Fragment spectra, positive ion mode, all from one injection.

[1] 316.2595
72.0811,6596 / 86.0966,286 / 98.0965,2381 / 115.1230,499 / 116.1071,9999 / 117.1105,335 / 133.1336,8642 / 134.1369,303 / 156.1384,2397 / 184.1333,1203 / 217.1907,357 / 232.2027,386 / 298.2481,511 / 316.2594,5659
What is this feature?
Likely formula C16H33N3O3 ([M+H]+, ion C16H34N3O3+). A better scan would help confirm this. (p = 0.80). RT 2.2 min.

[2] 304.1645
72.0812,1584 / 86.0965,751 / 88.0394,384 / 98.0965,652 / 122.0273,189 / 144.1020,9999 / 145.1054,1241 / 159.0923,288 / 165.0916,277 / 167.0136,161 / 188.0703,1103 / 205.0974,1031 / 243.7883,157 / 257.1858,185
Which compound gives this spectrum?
[M+H]+ of C16H21N3O3; a weak lead is Val-trp, CC(C)C(N)C(=O)NC(Cc1c[nH]c2ccccc12)C(=O)O or something close to it. (p = 0.59). RT 2.3 min.
Ranked candidates for C16H21N3O3 [M+H]+: Val-trp, CC(C)C(N)C(=O)NC(Cc1c[nH]c2ccccc12)C(=O)O (0.59) | something else (0.41)

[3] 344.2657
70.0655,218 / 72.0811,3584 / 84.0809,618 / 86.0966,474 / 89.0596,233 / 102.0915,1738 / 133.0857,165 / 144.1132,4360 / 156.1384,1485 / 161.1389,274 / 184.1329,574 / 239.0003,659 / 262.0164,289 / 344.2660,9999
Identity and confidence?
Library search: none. Ranked ion formulas (unconfirmed): C16H34N5O3+ (80% of fragment height). Small ions: 156.1384 C9H18NO+, 144.1132 C6H14N3O+, 102.0915 C5H12NO+, 89.0596 C4H9O2+, 86.0966 C5H12N+, 84.0809 C5H10N+, 72.0811 C4H10N+, 70.0655 C4H8N+. RT 2.4 min.

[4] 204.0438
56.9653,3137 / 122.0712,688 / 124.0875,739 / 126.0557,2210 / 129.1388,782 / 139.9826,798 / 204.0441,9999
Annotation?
Best ion formula, uncertain: C6H10N3O3S+. A better scan would help confirm this. RT 2.4 min.

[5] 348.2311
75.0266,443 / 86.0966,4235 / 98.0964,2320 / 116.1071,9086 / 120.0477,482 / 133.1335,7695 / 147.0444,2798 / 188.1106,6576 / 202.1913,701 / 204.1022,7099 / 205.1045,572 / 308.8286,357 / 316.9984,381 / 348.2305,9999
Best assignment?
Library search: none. No formula scored well. Small ions: 133.1335 C6H17N2O+, 116.1071 C6H14NO+, 98.0964 C6H12N+, 86.0966 C5H12N+. Possible markers: 86.0966 (leucine or isoleucine immonium). RT 2.4 min.

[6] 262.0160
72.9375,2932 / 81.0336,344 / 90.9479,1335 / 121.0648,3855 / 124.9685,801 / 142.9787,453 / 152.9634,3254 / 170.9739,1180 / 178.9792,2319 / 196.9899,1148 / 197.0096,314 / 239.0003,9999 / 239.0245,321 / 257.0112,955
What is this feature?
Probably not a sample metabolite as such: iron adduct ion, FeC11H12NO3+. (p = 0.75). RT 2.4 min.

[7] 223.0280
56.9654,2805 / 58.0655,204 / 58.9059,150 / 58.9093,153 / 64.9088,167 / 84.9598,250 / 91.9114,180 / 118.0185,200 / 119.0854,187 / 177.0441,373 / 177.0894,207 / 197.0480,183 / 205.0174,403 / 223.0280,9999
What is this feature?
Probably not a sample metabolite as such: calcium adduct ion, CaC9H11O4+. (p = 0.70). RT 2.4 min.

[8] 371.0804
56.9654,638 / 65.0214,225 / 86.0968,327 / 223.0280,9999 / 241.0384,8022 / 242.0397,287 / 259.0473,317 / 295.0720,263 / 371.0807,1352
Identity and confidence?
Reads as metal adduct ion. (p = 0.79). RT 2.4 min.

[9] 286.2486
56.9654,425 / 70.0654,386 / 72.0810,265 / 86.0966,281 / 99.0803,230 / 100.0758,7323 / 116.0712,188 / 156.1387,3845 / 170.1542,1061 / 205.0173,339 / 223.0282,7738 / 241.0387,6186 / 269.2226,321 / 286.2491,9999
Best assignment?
The ion is C15H32N3O2+. A better scan would help confirm this. RT 2.4 min.

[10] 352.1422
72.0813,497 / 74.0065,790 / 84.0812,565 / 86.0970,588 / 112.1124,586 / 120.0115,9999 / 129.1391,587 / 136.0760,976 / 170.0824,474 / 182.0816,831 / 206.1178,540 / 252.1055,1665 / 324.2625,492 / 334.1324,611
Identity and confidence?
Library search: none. Ranked ion formulas (unconfirmed): C14H26NO7S+ (71% of fragment height). If right, neutral C14H25NO7S, [M+H]+. Small ions: 136.0760 C8H10NO+, 112.1124 C7H14N+, 86.0970 C5H12N+, 84.0812 C5H10N+. RT 2.4 min.

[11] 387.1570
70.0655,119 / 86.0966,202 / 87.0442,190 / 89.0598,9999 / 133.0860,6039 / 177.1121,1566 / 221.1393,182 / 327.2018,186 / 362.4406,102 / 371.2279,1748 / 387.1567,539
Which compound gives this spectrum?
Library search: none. No formula scored well. Small ions: 133.0860 C6H13O3+, 89.0598 C4H9O2+. Possible markers: 133.0860 (polyethylene glycol unit), 89.0598 (polyethylene glycol unit). RT 2.4 min.

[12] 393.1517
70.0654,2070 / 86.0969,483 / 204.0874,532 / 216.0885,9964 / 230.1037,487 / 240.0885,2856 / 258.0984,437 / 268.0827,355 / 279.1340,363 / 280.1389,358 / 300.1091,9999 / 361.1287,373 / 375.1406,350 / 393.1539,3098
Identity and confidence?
[M+H]+ of C16H20N6O6; best candidate, uncertain: COC(=O)NC(C(=O)OC)C(O)Cc1c(C)nc2n(C)c3nc[nH]c3c(=O)n12. Class: Carboxylic acids and derivatives. (p = 0.65). RT 2.5 min.
Ranked candidates for C16H20N6O6 [M+H]+: COC(=O)NC(C(=O)OC)C(O)Cc1c(C)nc2n(C)c3nc[nH]c3c(=O)n12 (0.65) | COC(=O)NC(CC(O)c1c(C)nc2n(C)c3nc[nH]c3c(=O)n12)C(=O)OC (in silico) (0.03) | something else (0.32)

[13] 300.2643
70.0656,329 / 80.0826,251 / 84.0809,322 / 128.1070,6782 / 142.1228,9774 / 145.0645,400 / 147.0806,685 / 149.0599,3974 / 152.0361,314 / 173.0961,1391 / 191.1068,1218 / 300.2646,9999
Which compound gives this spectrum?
Best ion formula, uncertain: C16H34N3O2+. A better scan would help confirm this. (p = 0.90). RT 2.6 min.

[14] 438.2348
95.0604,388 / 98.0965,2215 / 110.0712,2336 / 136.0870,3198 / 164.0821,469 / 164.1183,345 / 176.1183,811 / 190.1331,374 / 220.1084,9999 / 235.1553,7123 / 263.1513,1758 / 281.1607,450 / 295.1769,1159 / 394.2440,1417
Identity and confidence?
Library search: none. Ranked ion formulas (unconfirmed): C20H32N5O6+ (86% of fragment height). Losses from the precursor: C8H13NO5 to 235.1553. Small ions: 136.0870 C7H10N3+, 110.0712 C5H8N3+, 98.0965 C6H12N+. Possible markers: 110.0712 (histidine immonium). RT 2.6 min.

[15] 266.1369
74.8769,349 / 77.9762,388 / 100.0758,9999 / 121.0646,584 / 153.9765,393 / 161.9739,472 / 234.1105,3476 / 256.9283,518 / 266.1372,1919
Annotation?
Best ion formula, uncertain: C12H21NNaO4+. A better scan would help confirm this. (p = 0.87). RT 2.7 min.

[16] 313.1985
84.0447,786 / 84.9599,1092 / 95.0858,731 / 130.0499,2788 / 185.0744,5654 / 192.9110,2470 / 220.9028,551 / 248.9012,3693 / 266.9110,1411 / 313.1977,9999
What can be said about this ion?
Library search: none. No formula scored well. Small ions: 95.0858 C7H11+, 84.0447 C4H6NO+. RT 2.8 min.

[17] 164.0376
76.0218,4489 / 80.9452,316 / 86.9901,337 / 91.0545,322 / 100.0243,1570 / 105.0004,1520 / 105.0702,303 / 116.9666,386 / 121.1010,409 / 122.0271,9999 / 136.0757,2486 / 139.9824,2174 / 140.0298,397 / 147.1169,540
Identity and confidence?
[M+H]+ of C5H9NO3S; best candidate, uncertain: N-acetyl-l-cysteine, CC(=O)NC(CS)C(=O)O. The call may need more than this one scan. (p = 0.61). RT 2.8 min.
Ranked candidates for C5H9NO3S [M+H]+: N-acetyl-l-cysteine, CC(=O)NC(CS)C(=O)O (0.61) | something else (0.39)

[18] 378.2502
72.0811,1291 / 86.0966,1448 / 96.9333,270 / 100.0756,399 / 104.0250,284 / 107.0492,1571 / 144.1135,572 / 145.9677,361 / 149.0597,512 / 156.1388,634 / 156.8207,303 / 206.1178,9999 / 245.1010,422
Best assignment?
Likely formula C19H31N5O3 ([M+H]+, ion C19H32N5O3+). Class: Carboxylic acids and derivatives. A better scan would help confirm this. (p = 0.89). RT 2.8 min.

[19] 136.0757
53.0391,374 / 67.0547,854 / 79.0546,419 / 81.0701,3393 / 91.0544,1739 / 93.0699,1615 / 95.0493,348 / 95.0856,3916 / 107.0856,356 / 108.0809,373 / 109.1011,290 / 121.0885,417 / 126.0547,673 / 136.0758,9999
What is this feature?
The ion is C8H10NO+. (p = 1.00). RT 2.8 min.

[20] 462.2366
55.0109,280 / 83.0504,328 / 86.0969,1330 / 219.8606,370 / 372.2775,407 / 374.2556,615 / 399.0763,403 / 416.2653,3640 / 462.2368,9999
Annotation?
The ion is C25H33N3NaO4+. Another ion of the same compound would help confirm this. RT 2.9 min.

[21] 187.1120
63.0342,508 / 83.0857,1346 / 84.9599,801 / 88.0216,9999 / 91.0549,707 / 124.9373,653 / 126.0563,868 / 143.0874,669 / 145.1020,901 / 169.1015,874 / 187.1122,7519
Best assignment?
The ion is C13H15O+. A better scan would help confirm this. RT 2.9 min.

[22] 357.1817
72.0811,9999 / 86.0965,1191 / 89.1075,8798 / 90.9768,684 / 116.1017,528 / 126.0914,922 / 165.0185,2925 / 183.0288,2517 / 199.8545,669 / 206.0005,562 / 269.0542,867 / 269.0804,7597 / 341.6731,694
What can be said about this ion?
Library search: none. Ranked ion formulas (unconfirmed): C20H25N2O4+ (66% of fragment height). Small ions: 126.0914 C7H12NO+, 89.1075 C4H13N2+, 86.0965 C5H12N+, 72.0811 C4H10N+. RT 2.9 min.

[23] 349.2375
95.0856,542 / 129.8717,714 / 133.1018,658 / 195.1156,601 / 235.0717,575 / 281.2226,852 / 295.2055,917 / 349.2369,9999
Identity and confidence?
Best ion formula, uncertain: C21H33O4+. RT 2.9 min.

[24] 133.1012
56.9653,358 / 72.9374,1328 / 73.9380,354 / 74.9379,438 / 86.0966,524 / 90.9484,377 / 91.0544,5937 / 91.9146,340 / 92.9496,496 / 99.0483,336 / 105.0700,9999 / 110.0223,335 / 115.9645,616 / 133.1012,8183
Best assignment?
Likely formula C10H14O ([M+H-H2O]+, ion C10H13+). A better scan would help confirm this. (p = 0.80). RT 3.0 min.

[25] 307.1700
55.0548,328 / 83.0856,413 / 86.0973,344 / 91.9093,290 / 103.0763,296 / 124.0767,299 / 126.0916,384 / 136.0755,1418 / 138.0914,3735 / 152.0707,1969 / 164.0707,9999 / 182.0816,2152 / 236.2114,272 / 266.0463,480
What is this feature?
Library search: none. No formula scored well. RT 3.0 min.

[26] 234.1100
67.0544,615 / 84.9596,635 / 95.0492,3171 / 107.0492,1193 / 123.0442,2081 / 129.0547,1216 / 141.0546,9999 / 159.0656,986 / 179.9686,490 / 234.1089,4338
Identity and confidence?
Best ion formula, uncertain: C11H17NNaO3+. Another ion of the same compound would help confirm this. (p = 0.89). RT 3.0 min.

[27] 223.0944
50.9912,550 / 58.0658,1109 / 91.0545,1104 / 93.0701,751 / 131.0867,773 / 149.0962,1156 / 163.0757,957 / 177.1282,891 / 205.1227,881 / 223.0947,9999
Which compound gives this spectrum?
Likely formula C10H16O4 ([M+Na]+, ion C10H16NaO4+). (p = 0.70). RT 3.0 min.

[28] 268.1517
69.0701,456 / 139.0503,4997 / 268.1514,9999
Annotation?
The ion is C12H23NNaO4+. Another ion of the same compound would help confirm this. RT 3.1 min.

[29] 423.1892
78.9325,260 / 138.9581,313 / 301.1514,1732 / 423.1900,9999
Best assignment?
Best ion formula, uncertain: C22H28N2NaO5+. (p = 0.79). RT 3.1 min.

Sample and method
Organism: Rattus norvegicus
MS platform: Q Exactive
Preparation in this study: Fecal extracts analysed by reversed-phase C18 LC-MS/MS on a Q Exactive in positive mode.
Treatment: prebiotic diet
Setting: normal light-dark cycle
Material: feces
Study: ONR Primary - Rat - fecal
Keywords: ONR, Stool, metabolomics, sleep, GNPS
